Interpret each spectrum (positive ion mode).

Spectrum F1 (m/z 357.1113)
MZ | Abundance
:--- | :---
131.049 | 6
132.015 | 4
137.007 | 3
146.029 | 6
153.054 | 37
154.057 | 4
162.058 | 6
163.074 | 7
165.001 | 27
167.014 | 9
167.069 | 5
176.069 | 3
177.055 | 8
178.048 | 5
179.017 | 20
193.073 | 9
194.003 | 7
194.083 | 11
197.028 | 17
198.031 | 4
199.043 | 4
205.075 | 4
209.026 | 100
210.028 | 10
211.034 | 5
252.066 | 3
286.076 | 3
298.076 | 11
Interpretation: Likely formula C15H20N2O6S ([M+H]+, ion C15H21N2O6S+). tR 0.4 min.
Assigned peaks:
  m/z 298.076 C13H16NO5S+ (loss of C2H5NO)
  m/z 211.034 C8H7N2O5+
  m/z 209.026 C10H9O3S+
  m/z 205.075 C14H9N2+
  m/z 199.043 C9H11O3S+
  m/z 197.028 C9H9O3S+
  m/z 194.083 C7H16NO3S+
  m/z 179.017 C9H7O2S+
  m/z 177.055 C10H9O3+
  m/z 167.069 C9H11O3+
  m/z 165.001 C8H5O2S+
  m/z 163.074 C10H11O2+
  m/z 162.058 C6H12NO2S+
  m/z 153.054 C8H9O3+
  m/z 131.049 C9H7O+

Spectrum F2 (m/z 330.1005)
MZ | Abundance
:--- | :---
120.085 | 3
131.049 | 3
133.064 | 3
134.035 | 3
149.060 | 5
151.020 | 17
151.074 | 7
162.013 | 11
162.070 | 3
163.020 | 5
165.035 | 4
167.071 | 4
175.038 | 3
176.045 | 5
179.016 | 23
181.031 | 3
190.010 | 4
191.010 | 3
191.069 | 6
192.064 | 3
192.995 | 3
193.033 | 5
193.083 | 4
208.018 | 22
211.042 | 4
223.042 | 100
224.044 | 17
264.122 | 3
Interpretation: Tentative composition C14H20NO6S+. Likely class: Organooxygen compounds. This scan alone may not settle the call. tR 0.5 min.
Assigned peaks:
  m/z 223.042 C11H11O3S+
  m/z 191.069 C11H11O3+
  m/z 179.016 C9H7O2S+
  m/z 167.071 C9H11O3+
  m/z 163.020 C9H7OS+
  m/z 151.074 C9H11O2+
  m/z 151.020 C8H7OS+
  m/z 149.060 C9H9O2+

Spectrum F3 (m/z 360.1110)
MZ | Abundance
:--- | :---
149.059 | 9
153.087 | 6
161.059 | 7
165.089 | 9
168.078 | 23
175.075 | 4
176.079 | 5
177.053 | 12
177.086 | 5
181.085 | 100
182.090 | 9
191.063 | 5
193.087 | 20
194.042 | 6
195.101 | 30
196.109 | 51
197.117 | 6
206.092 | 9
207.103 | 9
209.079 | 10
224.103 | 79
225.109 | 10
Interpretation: No formula scored well. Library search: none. tR 0.7 min.

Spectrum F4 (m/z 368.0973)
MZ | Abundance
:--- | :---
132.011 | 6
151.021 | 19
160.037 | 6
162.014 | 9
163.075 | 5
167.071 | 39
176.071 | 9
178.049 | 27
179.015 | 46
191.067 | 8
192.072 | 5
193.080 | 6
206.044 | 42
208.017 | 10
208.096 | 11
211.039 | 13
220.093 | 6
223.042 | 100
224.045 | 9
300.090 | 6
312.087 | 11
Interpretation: Composition C16H18NO9+; not identified further. This scan alone may not settle the call. Much of the strong signal is not assigned to this ion. tR 0.8 min.

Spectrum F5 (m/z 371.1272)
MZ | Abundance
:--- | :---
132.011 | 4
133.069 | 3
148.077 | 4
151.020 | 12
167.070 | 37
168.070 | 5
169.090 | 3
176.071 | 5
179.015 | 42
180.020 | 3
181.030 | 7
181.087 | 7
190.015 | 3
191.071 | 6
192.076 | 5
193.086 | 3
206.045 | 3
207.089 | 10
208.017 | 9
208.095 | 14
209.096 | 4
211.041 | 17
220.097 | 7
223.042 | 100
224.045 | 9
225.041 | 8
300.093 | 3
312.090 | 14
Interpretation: Likely formula C16H22N2O6S ([M+H]+, ion C16H23N2O6S+). tR 0.8 min.
Assigned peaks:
  m/z 312.090 C14H18NO5S+ (loss of C2H5NO)
  m/z 223.042 C11H11O3S+
  m/z 220.097 C12H14NO3+
  m/z 211.041 C10H11O3S+
  m/z 191.071 C11H11O3+
  m/z 181.087 C10H13O3+
  m/z 179.015 C9H7O2S+
  m/z 176.071 C10H10NO2+
  m/z 168.070 C5H14NO3S+
  m/z 167.070 C9H11O3+
  m/z 151.020 C8H7OS+
  m/z 132.011 C4H6NO2S+

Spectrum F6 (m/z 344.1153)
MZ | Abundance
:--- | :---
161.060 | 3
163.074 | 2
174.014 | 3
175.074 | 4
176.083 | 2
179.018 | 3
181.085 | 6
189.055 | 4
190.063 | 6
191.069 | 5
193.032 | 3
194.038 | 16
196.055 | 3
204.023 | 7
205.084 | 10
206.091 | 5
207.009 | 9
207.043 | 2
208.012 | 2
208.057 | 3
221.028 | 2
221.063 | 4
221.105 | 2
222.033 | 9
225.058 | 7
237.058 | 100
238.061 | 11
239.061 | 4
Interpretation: Likely calcium adduct ion: CaC17H22NO4+. tR 1.3 min.

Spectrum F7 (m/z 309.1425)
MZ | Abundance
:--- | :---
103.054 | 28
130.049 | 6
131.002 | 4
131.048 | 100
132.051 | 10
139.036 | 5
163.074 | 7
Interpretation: Likely COc1cc(C=CCNC(CCC(N)=O)C(=O)O)ccc1O or a close isomer (C15H20N2O5, [M+H]+). Likely class: Carboxylic acids and derivatives. tR 1.8 min.
Ranked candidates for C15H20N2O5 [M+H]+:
  COc1cc(C=CCNC(CCC(N)=O)C(=O)O)ccc1O: 0.36
  something else: 0.64
Assigned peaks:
  m/z 163.074 C10H11O2+
  m/z 131.048 C9H7O+
  m/z 130.049 C5H8NO3+
  m/z 103.054 C8H7+

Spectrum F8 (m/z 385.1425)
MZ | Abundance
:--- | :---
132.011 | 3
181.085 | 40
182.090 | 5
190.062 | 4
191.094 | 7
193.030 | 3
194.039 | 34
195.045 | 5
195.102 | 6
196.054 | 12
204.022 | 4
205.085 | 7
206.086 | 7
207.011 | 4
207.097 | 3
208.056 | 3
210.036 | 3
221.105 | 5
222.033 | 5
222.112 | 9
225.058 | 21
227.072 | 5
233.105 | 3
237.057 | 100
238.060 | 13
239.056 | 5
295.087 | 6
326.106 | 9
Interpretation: Tentative composition C17H25N2O6S+. tR 2.0 min.
Assigned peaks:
  m/z 326.106 C15H20NO5S+ (loss of C2H5NO)
  m/z 237.057 C12H13O3S+
  m/z 227.072 C11H15O3S+
  m/z 225.058 C11H13O3S+
  m/z 222.112 C12H16NO3+
  m/z 207.011 C10H7O3S+
  m/z 205.085 C12H13O3+
  m/z 195.102 C11H15O3+
  m/z 181.085 C10H13O3+

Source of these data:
Source given for the study: food metagenome
Mass spectrometer: maXis
Preparation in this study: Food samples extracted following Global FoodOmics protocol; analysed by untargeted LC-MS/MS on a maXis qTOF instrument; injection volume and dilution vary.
This injection: method: dilution 5x; material: buckwheat uncooked
Project: GFOP - subsets - Qemistree
Repository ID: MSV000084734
